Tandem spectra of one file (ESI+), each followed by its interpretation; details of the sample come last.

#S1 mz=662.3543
very strong: [662.355 [precursor]]
medium: [314.151 [C17H20N3O3+],645.330 [C36H45N4O7+ (NH3 lost)],660.340]
weak: [109.102 [C8H13+],133.065 [C9H9O+],137.096 [C9H13O+],263.103 [C13H15N2O4+],286.082 [C14H12N3O4+],286.181 [C18H24NO2+],312.134 [C17H18N3O3+],323.140 [C19H19N2O3+],357.156 [C18H21N4O4+],358.141 [C18H20N3O5+],360.156 [C18H22N3O5+],375.167 [C18H23N4O5+],377.183 [C18H25N4O5+],412.188 [C22H26N3O5+],463.235 [C26H31N4O4+],489.214 [C27H29N4O5+],490.199 [C27H28N3O6+],492.215 [C27H30N3O6+],507.226,509.241 [C27H33N4O6+],643.315,644.344 [C36H46N5O6+ (H2O lost)],646.333,646.356]
Result: Best ion formula, uncertain: C36H48N5O7+. Confidence 0.76. RT = 11.3 min

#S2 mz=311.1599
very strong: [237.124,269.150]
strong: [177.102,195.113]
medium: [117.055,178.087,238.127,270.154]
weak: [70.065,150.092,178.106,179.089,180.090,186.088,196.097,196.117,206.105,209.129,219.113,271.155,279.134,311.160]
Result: Losses from the precursor: C2H2O to 269.150. Small ions: 117.055 C5H9O3+. Tentative formulas, best first: C15H23N2O5+, score 0.44. RT = 11.0 min

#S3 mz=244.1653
very strong: [109.101 [C8H13+]]
strong: [73.040 [C2H5N2O+]]
medium: [67.054 [C5H7+],144.138 [C8H18NO+]]
weak: [57.070,74.024 [C2H4NO2+],81.070,83.086,110.105,127.112,137.096,182.118 [C10H16NO2+ (CH6N2O lost)]]
Result: Likely formula C11H21N3O3 ([M+H]+, ion C11H22N3O3+). Confidence 0.78. RT = 11.5 min.
Candidates for C11H21N3O3 [M+H]+, with the chance of each: 2-(octanoylamino)propanediamide, CCCCCCCC(=O)NC(C(N)=O)C(N)=O (44%); other (56%)

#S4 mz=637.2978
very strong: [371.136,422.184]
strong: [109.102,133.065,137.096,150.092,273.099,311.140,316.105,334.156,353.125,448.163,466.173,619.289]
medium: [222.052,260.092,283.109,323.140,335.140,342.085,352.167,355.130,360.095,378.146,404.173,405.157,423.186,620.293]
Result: Losses from the precursor: H2O to 619.289. Small ions: 150.092 C9H12NO+, 137.096 C9H13O+, 109.102 C8H13+. RT = 11.2 min

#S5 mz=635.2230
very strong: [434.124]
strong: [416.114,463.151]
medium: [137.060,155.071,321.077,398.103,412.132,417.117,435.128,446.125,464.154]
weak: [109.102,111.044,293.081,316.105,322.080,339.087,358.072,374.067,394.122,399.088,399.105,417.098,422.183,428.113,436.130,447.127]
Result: Small ions: 155.071 C8H11O3+, 137.060 C8H9O2+. Tentative formulas, best first: C33H35N2O11+, score 0.15; C34H39N2O6S2+, score 0.11. RT = 11.6 min

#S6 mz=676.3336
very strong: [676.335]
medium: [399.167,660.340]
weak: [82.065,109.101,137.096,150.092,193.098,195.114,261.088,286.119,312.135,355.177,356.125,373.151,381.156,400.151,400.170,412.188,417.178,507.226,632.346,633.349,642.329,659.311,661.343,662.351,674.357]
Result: Losses from the precursor: CO2 to 632.346. Small ions: 150.092 C9H12NO+, 137.096 C9H13O+, 109.101 C8H13+, 82.065 C5H8N+. RT = 11.2 min

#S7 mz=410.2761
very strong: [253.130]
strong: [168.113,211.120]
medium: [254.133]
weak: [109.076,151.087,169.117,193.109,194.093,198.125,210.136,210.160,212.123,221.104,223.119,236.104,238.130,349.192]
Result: Small ions: 168.113 C8H14N3O+, 109.076 C6H9N2+. Tentative formulas, best first: C20H36N5O4+, score 0.44. RT = 11.7 min

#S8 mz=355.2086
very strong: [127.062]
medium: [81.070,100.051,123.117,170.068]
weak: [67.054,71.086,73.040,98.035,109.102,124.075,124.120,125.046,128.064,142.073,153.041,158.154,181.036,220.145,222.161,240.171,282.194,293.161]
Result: Small ions: 123.117 C9H15+, 100.051 C3H6N3O+, 81.070 C6H9+, 67.054 C5H7+. Tentative formulas, best first: C15H27N6O4+, score 0.37. RT = 11.3 min

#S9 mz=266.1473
very strong: [86.097 [C5H12N+],227.176,245.124,266.147 [precursor]]
strong: [67.054 [C5H7+],96.081 [C6H10N+],109.102 [C8H13+],144.139 [C8H18NO+],199.180,200.096,201.100,263.135]
medium: [69.070 [C5H9+],73.040 [C2H5N2O+],81.070 [C6H9+],83.010 [C2H4NaO2+],83.976,114.092 [C6H12NO+],123.016 [C3H4N2NaO2+],124.076 [C7H10NO+],135.030,146.058 [C7H9NNaO+],154.159 [C10H20N+],182.086,182.154 [C11H20NO+ (HN2NaO2 lost)],183.089,218.106,251.135]
Result: Likely formula C11H21N3O3 ([M+Na]+, ion C11H21N3NaO3+). This ion alone may not settle the call. Confidence 0.72. RT = 11.5 min

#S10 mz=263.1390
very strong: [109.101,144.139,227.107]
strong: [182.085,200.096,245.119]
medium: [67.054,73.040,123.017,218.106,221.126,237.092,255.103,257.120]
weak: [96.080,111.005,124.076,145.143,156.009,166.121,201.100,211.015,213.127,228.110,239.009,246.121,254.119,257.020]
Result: Small ions: 124.076 C7H10NO+, 109.101 C8H13+, 96.080 C6H10N+, 73.040 C2H5N2O+, 67.054 C5H7+. RT = 11.5 min

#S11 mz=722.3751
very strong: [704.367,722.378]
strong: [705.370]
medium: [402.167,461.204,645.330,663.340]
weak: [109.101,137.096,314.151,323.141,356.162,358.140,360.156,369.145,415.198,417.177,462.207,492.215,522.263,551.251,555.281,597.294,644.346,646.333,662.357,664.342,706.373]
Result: Losses from the precursor: H2O to 704.367. Small ions: 137.096 C9H13O+, 109.101 C8H13+. RT = 11.0 min

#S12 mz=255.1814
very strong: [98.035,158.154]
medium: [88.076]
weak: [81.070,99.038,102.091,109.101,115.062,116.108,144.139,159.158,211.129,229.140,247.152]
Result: Tentative formulas, best first: C12H23N4O2+, score 0.72. Under C12H23N4O2+: peaks explained: 158.154 C9H20NO+, 102.091 C5H12NO+, 98.035 C3H4N3O+, 88.076 C4H10NO+. RT = 11.5 min

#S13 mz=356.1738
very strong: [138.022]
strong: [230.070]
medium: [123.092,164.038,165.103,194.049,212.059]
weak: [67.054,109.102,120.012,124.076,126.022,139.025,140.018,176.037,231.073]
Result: Small ions: 165.103 C9H13N2O+, 123.092 C7H11N2+, 109.102 C8H13+. Tentative formulas, best first: C14H30NO7S+, score 0.10. RT = 11.6 min

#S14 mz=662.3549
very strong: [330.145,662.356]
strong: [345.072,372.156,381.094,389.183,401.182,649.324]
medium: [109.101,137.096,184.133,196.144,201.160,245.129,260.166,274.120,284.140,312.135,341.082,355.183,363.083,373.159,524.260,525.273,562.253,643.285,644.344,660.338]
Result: Small ions: 109.101 C8H13+. RT = 10.9 min

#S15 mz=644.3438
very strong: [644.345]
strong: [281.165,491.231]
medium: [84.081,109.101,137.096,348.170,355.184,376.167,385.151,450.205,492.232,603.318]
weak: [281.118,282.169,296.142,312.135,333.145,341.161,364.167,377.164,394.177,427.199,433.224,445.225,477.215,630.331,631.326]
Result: Small ions: 137.096 C9H13O+, 109.101 C8H13+, 84.081 C5H10N+. Possible markers: 84.081 (lysine or pipecolate immonium). RT = 11.1 min

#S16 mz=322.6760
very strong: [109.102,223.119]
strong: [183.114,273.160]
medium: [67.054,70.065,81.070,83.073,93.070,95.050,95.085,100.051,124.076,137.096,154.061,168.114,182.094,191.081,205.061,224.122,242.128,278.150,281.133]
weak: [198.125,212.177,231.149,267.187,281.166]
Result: Small ions: 109.102 C8H13+, 100.051 C3H6N3O+, 95.085 C7H11+, 93.070 C7H9+, 81.070 C6H9+, 70.065 C4H8N+, 67.054 C5H7+. Possible markers: 70.065 (proline immonium). RT = 11.1 min

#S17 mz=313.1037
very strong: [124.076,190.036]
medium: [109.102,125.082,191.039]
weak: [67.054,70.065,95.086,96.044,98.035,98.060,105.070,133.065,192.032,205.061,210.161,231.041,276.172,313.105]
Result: Small ions: 124.076 C7H10NO+, 109.102 C8H13+, 98.035 C3H4N3O+. Tentative formulas, best first: C14H13N6O3+, score 0.24. RT = 11.6 min

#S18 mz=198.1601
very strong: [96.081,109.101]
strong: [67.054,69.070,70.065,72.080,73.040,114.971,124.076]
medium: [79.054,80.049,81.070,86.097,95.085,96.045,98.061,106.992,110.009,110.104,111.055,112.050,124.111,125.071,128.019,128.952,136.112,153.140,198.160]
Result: Losses from the precursor: CH3NO to 153.140. Small ions: 125.071 C6H9N2O+, 124.076 C7H10NO+, 112.050 C4H6N3O+, 111.055 C5H7N2O+, 109.101 C8H13+, 96.081 C6H10N+, 96.045 C5H6NO+, 86.097 C5H12N+, 81.070 C6H9+, 80.049 C5H6N+, 79.054 C6H7+, 73.040 C2H5N2O+, 72.080 C4H10N+, 70.065 C4H8N+, 69.070 C5H9+, 67.054 C5H7+. Possible markers: 70.065 (proline immonium). Tentative formulas, best first: C10H20N3O+, score 0.43. RT = 11.6 min

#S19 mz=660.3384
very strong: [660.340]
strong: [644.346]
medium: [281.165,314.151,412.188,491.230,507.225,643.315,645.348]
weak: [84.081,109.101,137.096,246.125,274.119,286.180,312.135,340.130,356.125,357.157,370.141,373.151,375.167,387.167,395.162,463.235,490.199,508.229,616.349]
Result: Losses from the precursor: NH3 to 643.315, CO2 to 616.349. Small ions: 137.096 C9H13O+, 109.101 C8H13+, 84.081 C5H10N+. Possible markers: 84.081 (lysine or pipecolate immonium). RT = 11.1 min

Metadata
Sample origin: Streptomyces
MS platform: maXis
Preparation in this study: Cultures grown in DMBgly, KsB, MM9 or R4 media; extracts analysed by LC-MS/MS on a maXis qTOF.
Strain: SW4
Medium: R4
Data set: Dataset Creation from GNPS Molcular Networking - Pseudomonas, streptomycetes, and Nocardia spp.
Tags: paired omics, Pseudomonas, Nocardia, Streptomycetes
Accession: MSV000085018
